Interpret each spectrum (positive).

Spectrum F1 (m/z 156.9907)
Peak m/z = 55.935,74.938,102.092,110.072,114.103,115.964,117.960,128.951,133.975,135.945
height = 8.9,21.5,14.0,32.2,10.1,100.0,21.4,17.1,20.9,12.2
Likely inorganic or metal-containing ion. This scan alone may not settle the call. Confidence 0.78. It comes off at 498 s.

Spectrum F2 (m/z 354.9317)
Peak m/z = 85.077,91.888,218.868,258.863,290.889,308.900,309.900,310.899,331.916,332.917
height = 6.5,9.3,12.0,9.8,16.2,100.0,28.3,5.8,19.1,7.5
Likely inorganic or metal-containing ion. Confidence 0.80. It comes off at 498 s.

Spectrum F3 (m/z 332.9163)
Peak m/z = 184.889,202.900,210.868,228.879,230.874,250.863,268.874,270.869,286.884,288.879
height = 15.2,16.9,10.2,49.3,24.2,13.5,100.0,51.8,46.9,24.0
Likely inorganic or metal-containing ion. Confidence 0.80. It comes off at 498 s.

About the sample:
Source given for the study: Homo sapiens
MS platform: Q Exactive
Study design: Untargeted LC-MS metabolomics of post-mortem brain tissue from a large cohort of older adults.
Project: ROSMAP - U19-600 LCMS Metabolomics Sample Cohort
